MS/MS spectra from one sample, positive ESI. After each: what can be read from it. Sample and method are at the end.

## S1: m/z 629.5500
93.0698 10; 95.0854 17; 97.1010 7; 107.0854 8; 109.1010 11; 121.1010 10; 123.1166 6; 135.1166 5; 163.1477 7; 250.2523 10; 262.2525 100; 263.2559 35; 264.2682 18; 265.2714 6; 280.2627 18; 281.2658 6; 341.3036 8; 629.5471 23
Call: By mass alone: 163.1477 C12H19+, 135.1166 C10H15+, 123.1166 C9H15+, 121.1010 C9H13+, 109.1010 C8H13+, 107.0854 C8H11+, 97.1010 C7H13+, 95.0854 C7H11+, 93.0698 C7H9+. Elutes at 54.7 min.

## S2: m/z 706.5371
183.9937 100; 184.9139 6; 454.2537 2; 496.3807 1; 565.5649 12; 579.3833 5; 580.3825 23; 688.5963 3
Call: Tentative composition C38H77NO8P+. Elutes at 55.9 min.

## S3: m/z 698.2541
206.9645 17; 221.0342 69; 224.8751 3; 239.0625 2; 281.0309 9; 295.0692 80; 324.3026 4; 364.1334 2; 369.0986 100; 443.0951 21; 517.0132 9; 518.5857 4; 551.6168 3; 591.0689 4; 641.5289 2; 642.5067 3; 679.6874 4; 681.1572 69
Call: Reads as siloxane background ion. This scan alone may not settle the call. Estimated probability 0.93. Elutes at 56.2 min.

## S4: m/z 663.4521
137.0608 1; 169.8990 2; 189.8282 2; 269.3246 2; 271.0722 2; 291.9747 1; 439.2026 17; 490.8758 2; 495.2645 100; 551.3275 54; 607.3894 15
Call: Likely Tris(2,4-di-tert-butylphenyl)phosphate, CC(C)(C)c1ccc(OP(=O)(Oc2ccc(C(C)(C)C)cc2C(C)(C)C)Oc2ccc(C(C)(C)C)cc2C(C)(C)C)c(C(C)(C)C)c1 or a close isomer (C42H63O4P, [M+H]+). Estimated probability 0.75. Elutes at 56.4 min.
Possible structures for C42H63O4P [M+H]+ (probability): Tris(2,4-di-tert-butylphenyl)phosphate, CC(C)(C)c1ccc(OP(=O)(Oc2ccc(C(C)(C)C)cc2C(C)(C)C)Oc2ccc(C(C)(C)C)cc2C(C)(C)C)c(C(C)(C)C)c1, p=0.40 | tris(3,5-ditert-butylphenyl) phosphate, CC(C)(C)c1cc(OP(=O)(Oc2cc(C(C)(C)C)cc(C(C)(C)C)c2)Oc2cc(C(C)(C)C)cc(C(C)(C)C)c2)cc(C(C)(C)C)c1, p=0.04 | none of these, p=0.56
Annotated peaks: 607.3894 = C38H56O4P+ loss of C4H8 | 551.3275 = C34H48O4P+ | 495.2645 = C30H40O4P+ | 439.2026 = C26H32O4P+

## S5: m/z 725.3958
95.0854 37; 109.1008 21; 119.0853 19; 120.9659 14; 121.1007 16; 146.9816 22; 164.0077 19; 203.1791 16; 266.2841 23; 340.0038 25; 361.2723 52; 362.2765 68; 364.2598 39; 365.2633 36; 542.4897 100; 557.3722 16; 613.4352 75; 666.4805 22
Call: By mass alone: 121.1007 C9H13+, 119.0853 C9H11+, 109.1008 C8H13+, 95.0854 C7H11+. Elutes at 56.7 min.

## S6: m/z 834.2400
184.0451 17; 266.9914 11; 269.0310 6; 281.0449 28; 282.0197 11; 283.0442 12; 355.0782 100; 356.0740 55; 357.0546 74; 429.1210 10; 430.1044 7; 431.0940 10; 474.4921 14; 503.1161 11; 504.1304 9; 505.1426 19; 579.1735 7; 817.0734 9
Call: Reads as siloxane background ion. This scan alone may not settle the call. Estimated probability 0.93. Elutes at 57.9 min.

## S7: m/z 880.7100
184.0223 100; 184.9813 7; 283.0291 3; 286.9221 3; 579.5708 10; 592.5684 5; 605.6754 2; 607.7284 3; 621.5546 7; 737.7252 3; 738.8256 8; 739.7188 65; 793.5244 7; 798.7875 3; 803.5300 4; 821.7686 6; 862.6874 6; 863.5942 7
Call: Tentative composition C52H99NO7P+. This scan alone may not settle the call. Elutes at 58.4 min.

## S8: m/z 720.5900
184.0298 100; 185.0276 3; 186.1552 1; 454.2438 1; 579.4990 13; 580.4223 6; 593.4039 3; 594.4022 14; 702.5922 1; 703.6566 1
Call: Tentative formulas, best first: C47H78NO4+ 0.31. Elutes at 58.9 min.

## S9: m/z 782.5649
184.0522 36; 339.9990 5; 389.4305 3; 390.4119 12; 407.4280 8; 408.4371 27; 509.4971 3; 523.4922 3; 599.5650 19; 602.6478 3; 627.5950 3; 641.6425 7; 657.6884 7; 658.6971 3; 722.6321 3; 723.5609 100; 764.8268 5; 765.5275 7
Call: Tentative composition C42H82NNaO8P+. Elutes at 60.1 min.

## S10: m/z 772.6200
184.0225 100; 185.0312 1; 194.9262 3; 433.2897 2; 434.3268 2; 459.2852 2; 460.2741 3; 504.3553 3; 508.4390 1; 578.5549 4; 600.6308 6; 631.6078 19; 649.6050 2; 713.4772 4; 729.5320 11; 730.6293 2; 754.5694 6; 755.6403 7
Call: Tentative composition C44H87NO7P+. This scan alone may not settle the call. Elutes at 62.3 min.

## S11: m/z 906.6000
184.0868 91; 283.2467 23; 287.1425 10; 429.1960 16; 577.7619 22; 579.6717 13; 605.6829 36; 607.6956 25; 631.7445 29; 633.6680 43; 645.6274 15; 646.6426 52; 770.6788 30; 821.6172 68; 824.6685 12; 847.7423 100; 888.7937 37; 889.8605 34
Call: Tentative composition C47H87NO13P+. What was isolated is the M+2 isotope of that ion. Elutes at 63.3 min.

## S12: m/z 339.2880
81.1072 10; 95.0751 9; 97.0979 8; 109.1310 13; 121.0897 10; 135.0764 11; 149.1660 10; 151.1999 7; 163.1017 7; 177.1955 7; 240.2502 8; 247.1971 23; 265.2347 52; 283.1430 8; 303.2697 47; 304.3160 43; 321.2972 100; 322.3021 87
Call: The ion is C21H39O3+. This scan alone may not settle the call. Much of the strong signal is not assigned to this ion. Elutes at 63.3 min.

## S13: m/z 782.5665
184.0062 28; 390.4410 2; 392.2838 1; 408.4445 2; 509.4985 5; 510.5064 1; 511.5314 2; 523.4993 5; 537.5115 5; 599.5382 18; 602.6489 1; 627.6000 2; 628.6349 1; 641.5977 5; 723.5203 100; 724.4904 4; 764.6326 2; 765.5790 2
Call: The ion is C42H82NNaO8P+. This scan alone may not settle the call. Elutes at 63.4 min.

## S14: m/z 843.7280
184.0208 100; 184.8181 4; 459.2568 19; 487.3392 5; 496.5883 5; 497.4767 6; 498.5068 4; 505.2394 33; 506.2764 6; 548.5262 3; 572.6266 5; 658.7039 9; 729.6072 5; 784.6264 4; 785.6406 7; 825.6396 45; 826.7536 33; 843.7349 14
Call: Tentative composition C49H100N2O6P+. This scan alone may not settle the call. Much of the strong signal is not assigned to this ion. Elutes at 63.6 min.

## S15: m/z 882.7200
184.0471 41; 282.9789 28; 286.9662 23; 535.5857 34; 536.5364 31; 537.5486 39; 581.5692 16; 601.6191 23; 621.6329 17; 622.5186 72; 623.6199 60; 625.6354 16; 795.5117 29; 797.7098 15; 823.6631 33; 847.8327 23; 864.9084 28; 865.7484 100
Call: Tentative composition C52H99NO7P+. What was isolated is the M+2 isotope of that ion. Elutes at 64.7 min.

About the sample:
Organism: Homo sapiens
MS platform: LTQ Orbitrap Velos
Preparation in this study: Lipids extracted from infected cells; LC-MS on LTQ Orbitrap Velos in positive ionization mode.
Time: 0 h post-infection
Material: cells
Treatment: mock infection
Method: lipidomics, positive ionization, LTQ Orbitrap Velos
Strain: 2B4
Dose: MOI 5
Study: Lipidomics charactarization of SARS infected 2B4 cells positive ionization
